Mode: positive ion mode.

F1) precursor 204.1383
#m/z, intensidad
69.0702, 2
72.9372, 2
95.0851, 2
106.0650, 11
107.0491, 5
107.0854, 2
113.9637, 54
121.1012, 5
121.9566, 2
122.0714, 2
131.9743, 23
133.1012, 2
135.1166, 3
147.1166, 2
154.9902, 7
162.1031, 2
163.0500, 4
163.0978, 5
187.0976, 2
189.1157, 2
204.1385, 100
Ion formula probably C13H18NO+. RT = 429 s

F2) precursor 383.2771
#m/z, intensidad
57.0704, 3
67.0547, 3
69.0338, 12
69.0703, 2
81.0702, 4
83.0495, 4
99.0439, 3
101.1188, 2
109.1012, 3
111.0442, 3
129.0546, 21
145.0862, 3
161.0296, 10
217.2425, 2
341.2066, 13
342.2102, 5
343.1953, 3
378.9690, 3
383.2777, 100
Small ions: 145.0862 C7H13O3+, 129.0546 C6H9O3+, 111.0442 C6H7O2+, 109.1012 C8H13+, 99.0439 C5H7O2+, 83.0495 C5H7O+, 81.0702 C6H9+, 69.0703 C5H9+, 69.0338 C4H5O+, 67.0547 C5H7+, 57.0704 C4H9+. No formula scored well. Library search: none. RT = 426 s

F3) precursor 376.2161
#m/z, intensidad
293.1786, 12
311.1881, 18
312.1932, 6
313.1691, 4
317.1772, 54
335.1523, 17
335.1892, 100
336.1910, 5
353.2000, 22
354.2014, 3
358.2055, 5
Ranked ion formulas (unconfirmed): C18H34NO5S+ (score 0.21, explains 62%). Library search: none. RT = 432 s

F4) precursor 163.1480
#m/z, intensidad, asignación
67.0546, 5, C5H7+
69.0703, 6, C5H9+
79.0544, 14, C6H7+
81.0700, 29, C6H9+
82.0140, 22, 
83.0854, 5, C6H11+
93.0699, 32, C7H9+
95.0856, 20, C7H11+
100.0244, 100, 
105.0336, 3, 
107.0855, 50, C8H11+
113.9638, 3, 
118.0349, 35, 
121.1012, 40, C9H13+
121.9569, 7, 
122.0711, 6, 
123.0400, 13, 
135.1168, 11, C10H15+
163.1483, 74, precursor
The ion is C12H19+. Confidence 0.98. RT = 426 s

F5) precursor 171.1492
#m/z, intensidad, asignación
55.0183, 8, C3H3O+
55.0547, 9, C4H7+
56.9653, 35, 
57.0340, 6, C3H5O+
57.0704, 6, C4H9+
69.0703, 29, C5H9+
72.0447, 54, C3H6NO+
73.0286, 5, 
81.0702, 6, C6H9+
83.0857, 20, C6H11+
84.0445, 13, C4H6NO+
88.9526, 27, 
89.0711, 90, C3H9N2O+
93.0700, 7, C7H9+
95.0857, 6, C7H11+
97.0649, 20, C6H9O+
100.9911, 7, 
106.9632, 5, 
107.0856, 8, C8H11+
130.0500, 8, 
130.9668, 7, 
131.0015, 21, 
135.1170, 13, 
148.9772, 19, 
149.0122, 72, 
153.1274, 9, 
167.0226, 20, 
171.1493, 100, precursor
C9H19N2O+; most likely C9H18N2O as [M+H]+. No structure assigned. Confidence 0.82. RT = 435 s

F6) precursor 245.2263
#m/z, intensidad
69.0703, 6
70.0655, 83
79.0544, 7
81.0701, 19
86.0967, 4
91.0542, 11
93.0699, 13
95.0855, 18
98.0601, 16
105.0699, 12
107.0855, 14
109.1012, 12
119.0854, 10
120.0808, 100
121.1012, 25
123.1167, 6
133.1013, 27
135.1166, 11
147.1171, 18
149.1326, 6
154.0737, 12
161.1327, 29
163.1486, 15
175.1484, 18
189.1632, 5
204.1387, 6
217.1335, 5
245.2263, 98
Small ions: 163.1486 C12H19+, 161.1327 C12H17+, 149.1326 C11H17+, 147.1171 C11H15+, 135.1166 C10H15+, 133.1013 C10H13+, 123.1167 C9H15+, 121.1012 C9H13+, 119.0854 C9H11+, 109.1012 C8H13+, 107.0855 C8H11+, 105.0699 C8H9+, 95.0855 C7H11+, 93.0699 C7H9+, 91.0542 C7H7+, 81.0701 C6H9+, 79.0544 C6H7+, 69.0703 C5H9+. No formula scored well. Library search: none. RT = 429 s

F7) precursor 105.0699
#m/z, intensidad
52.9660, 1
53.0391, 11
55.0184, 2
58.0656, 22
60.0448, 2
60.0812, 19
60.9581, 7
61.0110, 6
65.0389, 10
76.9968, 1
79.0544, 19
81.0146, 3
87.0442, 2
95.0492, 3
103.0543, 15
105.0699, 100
The ion is C8H9+. RT = 436 s

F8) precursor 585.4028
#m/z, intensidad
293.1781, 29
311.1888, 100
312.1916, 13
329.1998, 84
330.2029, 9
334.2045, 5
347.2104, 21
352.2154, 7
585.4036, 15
Ranked ion formulas (unconfirmed): C31H58N2O6P+ (score 0.46, explains 92%). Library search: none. RT = 426 s

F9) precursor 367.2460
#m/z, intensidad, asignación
57.0702, 4, C4H9+
67.0546, 5, C5H7+
69.0702, 4, C5H9+
71.0496, 5, C4H7O+
79.0544, 5, C6H7+
81.0701, 8, C6H9+
85.0650, 5, C5H9O+
93.0699, 7, C7H9+
95.0856, 8, C7H11+
97.0647, 3, C6H9O+
97.1012, 2, C7H13+
105.0699, 2, C8H9+
107.0857, 6, C8H11+
109.1011, 3, C8H13+
113.0962, 2, C7H13O+
121.1010, 10, C9H13+
127.0757, 4, C7H11O2+
131.0854, 4, C10H11+
133.1010, 5, C10H13+
135.1171, 7, C10H15+
145.1011, 4, C11H13+
159.1168, 4, C12H15+
191.1792, 4, C14H23+
257.2267, 10, C19H29+
275.2365, 11, C19H31O+
309.1509, 5, 
327.0786, 3, 
367.2459, 100, precursor
Ion formula probably C21H35O5+. This spectrum alone may not be enough to confirm it. Confidence 0.55. RT = 432 s

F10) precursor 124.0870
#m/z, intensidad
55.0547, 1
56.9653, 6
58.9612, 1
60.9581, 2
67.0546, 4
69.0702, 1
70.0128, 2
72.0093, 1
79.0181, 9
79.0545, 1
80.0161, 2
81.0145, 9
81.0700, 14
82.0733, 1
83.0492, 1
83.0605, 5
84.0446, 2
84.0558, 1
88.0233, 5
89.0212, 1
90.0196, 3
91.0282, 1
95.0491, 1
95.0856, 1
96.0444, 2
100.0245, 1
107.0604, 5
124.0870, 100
Ion formula probably C6H10N3+. RT = 425 s

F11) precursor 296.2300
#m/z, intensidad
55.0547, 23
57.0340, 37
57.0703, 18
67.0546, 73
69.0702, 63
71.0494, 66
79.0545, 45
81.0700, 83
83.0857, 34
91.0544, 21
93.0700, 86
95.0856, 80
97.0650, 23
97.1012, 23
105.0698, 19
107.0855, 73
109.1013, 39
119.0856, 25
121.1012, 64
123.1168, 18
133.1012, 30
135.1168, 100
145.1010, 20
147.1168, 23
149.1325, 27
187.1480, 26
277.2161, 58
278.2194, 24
Ion formula probably C18H31O3+. The selected precursor is its M+1 isotope peak. Confidence 0.86. RT = 435 s

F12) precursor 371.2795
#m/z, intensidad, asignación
57.0340, 12, C3H5O+
57.0703, 6, C4H9+
67.0546, 22, C5H7+
69.0702, 15, C5H9+
71.0495, 12, C4H7O+
71.0859, 28, C5H11+
81.0701, 50, C6H9+
83.0858, 14, C6H11+
93.0701, 7, C7H9+
95.0856, 46, C7H11+
97.1017, 9, C7H13+
99.0805, 33, C6H11O+
107.0855, 14, C8H11+
109.1012, 31, C8H13+
121.1015, 28, C9H13+
123.1171, 12, C9H15+
135.1168, 15, C10H15+
147.1167, 26, C11H15+
149.1324, 12, C11H17+
161.1330, 12, C12H17+
163.1482, 12, C12H19+
173.1330, 11, C13H17+
243.2111, 12, C18H27+
261.2213, 13, C18H29O+
279.2321, 47, C18H31O2+
283.2641, 12, C18H35O2+
331.1877, 100, 
353.2685, 38, C21H37O4+
The ion is C21H39O5+. Confidence 1.00. RT = 427 s

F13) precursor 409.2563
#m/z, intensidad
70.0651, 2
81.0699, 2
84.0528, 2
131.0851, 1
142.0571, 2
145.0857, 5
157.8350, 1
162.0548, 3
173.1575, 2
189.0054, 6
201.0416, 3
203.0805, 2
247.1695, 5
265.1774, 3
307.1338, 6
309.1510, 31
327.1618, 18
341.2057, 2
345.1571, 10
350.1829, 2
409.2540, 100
Small ions: 145.0857 C7H13O3+, 81.0699 C6H9+, 70.0651 C4H8N+. No formula scored well. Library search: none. RT = 428 s

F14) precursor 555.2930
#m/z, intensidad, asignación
57.0704, 16, C4H9+
67.0545, 4, 
69.0701, 4, C5H9+
71.0858, 15, C5H11+
81.0335, 4, C5H5O+
81.0700, 9, C6H9+
83.0857, 8, C6H11+
85.1014, 8, C6H13+
95.0856, 15, C7H11+
97.1011, 6, C7H13+
98.9842, 27, H4O4P+
109.0285, 3, 
109.1013, 10, C8H13+
123.1169, 4, C9H15+
155.0104, 100, C3H8O5P+
239.2368, 7, C16H31O+
313.2732, 61, C19H37O3+
314.2765, 6, 
317.0634, 4, 
Likely the lipid LPI 16:0 (C25H49O12P, [M+H-H2O]+). Confidence 0.83. RT = 424 s

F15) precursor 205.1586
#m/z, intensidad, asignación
67.0545, 10, C5H7+
69.0702, 8, C5H9+
72.9374, 6, 
79.0545, 20, C6H7+
81.0700, 14, C6H9+
91.0543, 8, C7H7+
93.0699, 27, C7H9+
95.0855, 12, C7H11+
105.0700, 8, C8H9+
107.0491, 12, C7H7O+
107.0856, 28, C8H11+
109.1011, 8, C8H13+
113.9637, 88, 
117.0697, 7, C9H9+
119.0855, 9, C9H11+
121.1012, 29, C9H13+
131.0856, 17, C10H11+
131.9742, 36, 
135.0805, 31, C9H11O+
135.1166, 16, C10H15+
145.1011, 10, C11H13+
149.0962, 20, C10H13O+
149.1326, 8, C11H17+
154.9901, 12, 
161.1328, 9, C12H17+
163.1483, 8, C12H19+
187.1480, 26, C14H19+
205.1588, 100, precursor
The ion is C14H21O+. Confidence 0.99. RT = 426 s.
Candidates for C14H20O [M+H]+, with the chance of each: 2-Benzylidene-1-heptanol, CCCCCC(=Cc1ccccc1)CO 0.12 | none of these 0.88

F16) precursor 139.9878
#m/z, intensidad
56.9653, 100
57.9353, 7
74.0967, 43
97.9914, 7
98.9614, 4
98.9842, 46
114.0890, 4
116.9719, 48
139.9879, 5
Likely inorganic or metal-containing ion. This scan alone may not settle the call. Confidence 0.78. RT = 426 s

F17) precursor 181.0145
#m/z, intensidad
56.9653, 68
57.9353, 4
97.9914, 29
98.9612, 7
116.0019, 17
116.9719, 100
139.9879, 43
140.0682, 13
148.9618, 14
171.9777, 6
Likely inorganic or metal-containing ion. Confidence 0.80. RT = 431 s

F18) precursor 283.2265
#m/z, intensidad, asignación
55.0547, 18, C4H7+
57.0340, 23, C3H5O+
57.0704, 13, C4H9+
67.0546, 20, C5H7+
69.0702, 44, C5H9+
71.0858, 6, C5H11+
79.0545, 7, C6H7+
81.0701, 22, C6H9+
83.0857, 33, C6H11+
85.1012, 3, C6H13+
93.0699, 14, C7H9+
95.0856, 29, C7H11+
97.0650, 7, C6H9O+
97.1013, 22, C7H13+
107.0856, 12, C8H11+
109.1012, 24, C8H13+
111.0806, 7, C7H11O+
111.1168, 7, C8H15+
121.1012, 27, C9H13+
123.1169, 7, C9H15+
125.0961, 4, C8H13O+
135.1169, 19, C10H15+
139.1120, 4, C9H15O+
149.1326, 8, C11H17+
191.1797, 9, C14H23+
209.1902, 7, C14H25O+
266.1534, 5, 
283.2266, 100, precursor
C17H31O3+; most likely C17H32O4 as [M+H-H2O]+. No structure assigned. Confidence 0.81. RT = 433 s

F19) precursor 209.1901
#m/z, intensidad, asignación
55.0548, 15, C4H7+
57.0704, 13, C4H9+
67.0546, 30, C5H7+
69.0702, 81, C5H9+
79.0545, 12, C6H7+
81.0701, 41, C6H9+
83.0857, 39, C6H11+
84.9598, 60, 
85.9632, 10, 
93.0699, 24, C7H9+
95.0856, 55, C7H11+
97.0649, 16, C6H9O+
97.1012, 22, C7H13+
102.9703, 9, 
107.0856, 25, C8H11+
109.1012, 65, C8H13+
111.0805, 12, C7H11O+
111.1168, 17, C8H15+
117.9595, 75, 
121.1012, 75, C9H13+
123.1170, 15, C9H15+
135.1168, 60, C10H15+
135.9702, 25, 
143.9969, 15, 
149.1325, 19, C11H17+
185.9967, 9, 
191.1795, 60, C14H23+
209.1900, 100, precursor
Tentatively the lipid FA 14:1 (C14H26O2, [M+H-H2O]+). Confidence 0.61. RT = 434 s

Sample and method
Source given for the study: food fermentation metagenome
MS platform: Q Exactive
Preparation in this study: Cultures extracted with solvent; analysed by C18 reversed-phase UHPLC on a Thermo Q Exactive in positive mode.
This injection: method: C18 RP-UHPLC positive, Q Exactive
Study: cheese cultures - Jan 2018
